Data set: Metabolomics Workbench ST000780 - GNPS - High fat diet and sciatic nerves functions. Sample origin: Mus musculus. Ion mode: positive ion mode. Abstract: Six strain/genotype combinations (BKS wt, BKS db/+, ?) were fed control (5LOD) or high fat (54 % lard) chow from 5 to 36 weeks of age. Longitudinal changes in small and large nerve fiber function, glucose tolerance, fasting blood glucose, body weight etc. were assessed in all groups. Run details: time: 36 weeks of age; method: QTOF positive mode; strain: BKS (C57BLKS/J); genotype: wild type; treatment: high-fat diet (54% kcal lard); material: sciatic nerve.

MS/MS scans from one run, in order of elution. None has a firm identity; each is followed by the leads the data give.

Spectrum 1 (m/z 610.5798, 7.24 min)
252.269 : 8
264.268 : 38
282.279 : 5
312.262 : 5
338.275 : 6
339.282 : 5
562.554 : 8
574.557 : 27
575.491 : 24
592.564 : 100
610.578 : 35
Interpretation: Mass differences fit 2 H2O to 574.557. Candidate ion formulas, none certain: C38H76NO4+ (59% of fragment height). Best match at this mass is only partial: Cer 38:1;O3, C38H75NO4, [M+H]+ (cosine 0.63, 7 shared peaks).

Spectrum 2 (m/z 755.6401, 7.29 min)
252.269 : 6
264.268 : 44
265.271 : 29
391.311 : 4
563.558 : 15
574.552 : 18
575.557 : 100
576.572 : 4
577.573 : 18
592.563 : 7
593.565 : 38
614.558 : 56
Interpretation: Candidate ion formulas, none certain: C44H88N2O5P+ (85% of fragment height).

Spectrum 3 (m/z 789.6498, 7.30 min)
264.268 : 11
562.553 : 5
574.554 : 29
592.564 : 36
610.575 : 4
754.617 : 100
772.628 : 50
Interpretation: Ion formula probably C44H89N2O9+.
Peak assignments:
- 264.268 C18H34N+
- 562.553 C37H72NO2+
- 592.564 C38H74NO3+
- 610.575 C38H76NO4+
- 754.617 C44H84NO8+ (H2O + NH3 lost)
- 772.628 C44H86NO9+ (NH3 lost)

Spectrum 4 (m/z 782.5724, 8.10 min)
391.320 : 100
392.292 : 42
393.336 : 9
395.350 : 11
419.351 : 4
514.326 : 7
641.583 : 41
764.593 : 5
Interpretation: Ion formula probably C42H82NNaO8P+.
Peak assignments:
- 641.583 C41H78NaO3+

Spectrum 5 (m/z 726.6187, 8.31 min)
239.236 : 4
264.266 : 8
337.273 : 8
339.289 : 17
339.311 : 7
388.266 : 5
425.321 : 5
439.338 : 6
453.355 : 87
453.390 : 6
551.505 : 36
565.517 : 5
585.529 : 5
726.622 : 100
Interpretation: Ion formula probably C43H84NO7+.
Peak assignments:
- 239.236 C16H31O+
- 337.273 C21H37O3+
- 339.289 C21H39O3+
- 453.355 C27H49O5+
- 551.505 C35H67O4+
- 565.517 C36H69O4+
- 726.622 C43H84NO7+ precursor

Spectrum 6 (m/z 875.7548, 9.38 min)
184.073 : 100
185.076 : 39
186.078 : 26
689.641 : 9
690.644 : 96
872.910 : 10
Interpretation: Probably PC O-42:1, C50H100NO7P, as [M+NH4]+.
Peak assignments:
- 184.073 C5H15NO4P+

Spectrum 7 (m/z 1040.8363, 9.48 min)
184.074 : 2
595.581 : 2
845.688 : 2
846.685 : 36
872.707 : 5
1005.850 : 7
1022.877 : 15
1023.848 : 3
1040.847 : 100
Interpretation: Ion formula probably C62H115NNaO9+. Another ion of the same compound would help confirm this.
Peak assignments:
- 184.074 C10H11NNaO+
- 846.685 C51H92NO8+
- 1040.847 C62H115NNaO9+ precursor

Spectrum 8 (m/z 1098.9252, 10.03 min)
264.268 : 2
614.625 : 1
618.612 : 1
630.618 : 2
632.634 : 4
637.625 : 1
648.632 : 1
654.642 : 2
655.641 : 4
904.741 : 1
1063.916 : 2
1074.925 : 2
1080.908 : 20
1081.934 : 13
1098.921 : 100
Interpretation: Tentatively the lipid HexCer 60:3;O3 (C66H125NO9, [M+Na]+). Another ion of the same compound would help confirm this.
Peak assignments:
- 618.612 C39H81NNaO2+
- 648.632 C42H82NO3+
- 654.642 C41H84NO4+
- 1080.908 C66H123NNaO8+ (H2O lost)
- 1098.921 C66H125NNaO9+ precursor

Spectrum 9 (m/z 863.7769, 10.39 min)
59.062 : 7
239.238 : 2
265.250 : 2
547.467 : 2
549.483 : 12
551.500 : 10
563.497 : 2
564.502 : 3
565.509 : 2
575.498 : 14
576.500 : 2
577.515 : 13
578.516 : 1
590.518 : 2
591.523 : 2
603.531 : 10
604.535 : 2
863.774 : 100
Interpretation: Ion formula probably C53H103N2O6+. Another ion of the same compound would help confirm this.
Peak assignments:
- 239.238 C16H31O+
- 547.467 C30H63N2O6+
- 549.483 C30H65N2O6+
- 551.500 C35H67O4+
- 563.497 C31H67N2O6+
- 564.502 C35H66NO4+
- 575.498 C32H67N2O6+
- 577.515 C32H69N2O6+
- 590.518 C37H68NO4+
- 591.523 C37H69NO4+•
- 863.774 C53H103N2O6+ precursor

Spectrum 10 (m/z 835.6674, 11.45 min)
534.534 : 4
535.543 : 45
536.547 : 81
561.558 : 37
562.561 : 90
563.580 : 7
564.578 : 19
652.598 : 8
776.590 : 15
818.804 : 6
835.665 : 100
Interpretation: Probably SM 42:2;O2, C47H93N2O6P, as [M+Na]+. Another ion of the same compound would help confirm this.
Peak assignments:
- 535.543 C36H71O2+
- 563.580 C38H75O2+
- 776.590 C44H84NNaO6P+ (C3H9N lost)
- 835.665 C47H93N2NaO6P+ precursor

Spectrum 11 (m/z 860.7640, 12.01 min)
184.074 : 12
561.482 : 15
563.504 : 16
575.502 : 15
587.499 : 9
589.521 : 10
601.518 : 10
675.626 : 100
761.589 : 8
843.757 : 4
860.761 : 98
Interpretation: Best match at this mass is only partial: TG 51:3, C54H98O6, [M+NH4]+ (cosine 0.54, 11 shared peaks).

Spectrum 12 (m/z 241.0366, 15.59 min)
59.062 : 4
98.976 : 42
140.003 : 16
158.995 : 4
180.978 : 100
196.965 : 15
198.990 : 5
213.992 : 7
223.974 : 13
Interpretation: Reads as metal adduct ion.

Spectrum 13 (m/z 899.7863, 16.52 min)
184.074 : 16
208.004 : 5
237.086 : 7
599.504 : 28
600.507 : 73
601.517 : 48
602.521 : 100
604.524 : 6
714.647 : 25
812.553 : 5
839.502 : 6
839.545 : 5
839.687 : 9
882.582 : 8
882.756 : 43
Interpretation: Ion formula probably C57H104NO6+. What was isolated is the M+1 isotope of that ion.

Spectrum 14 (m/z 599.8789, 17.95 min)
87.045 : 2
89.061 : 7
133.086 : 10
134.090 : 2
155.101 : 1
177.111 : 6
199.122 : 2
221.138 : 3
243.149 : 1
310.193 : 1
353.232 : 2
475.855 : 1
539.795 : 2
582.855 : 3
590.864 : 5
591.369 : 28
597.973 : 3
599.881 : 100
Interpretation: Mass differences fit NH3 to 582.855. Low-mass fragments fit 87.045 C4H7O2+.

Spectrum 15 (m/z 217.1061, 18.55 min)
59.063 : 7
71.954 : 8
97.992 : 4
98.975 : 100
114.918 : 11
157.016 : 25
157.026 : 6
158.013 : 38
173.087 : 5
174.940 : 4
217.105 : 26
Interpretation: Ion formula probably C10H17O5+. This spectrum alone may not be enough to confirm it.

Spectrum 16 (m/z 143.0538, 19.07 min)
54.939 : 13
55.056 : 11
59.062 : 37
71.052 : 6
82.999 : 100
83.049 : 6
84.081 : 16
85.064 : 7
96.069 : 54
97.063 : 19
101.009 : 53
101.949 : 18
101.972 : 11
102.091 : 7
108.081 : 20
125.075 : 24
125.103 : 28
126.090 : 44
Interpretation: No confident match or formula.

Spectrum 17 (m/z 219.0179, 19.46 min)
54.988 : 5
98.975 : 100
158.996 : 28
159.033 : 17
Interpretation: Reads as metal adduct ion.
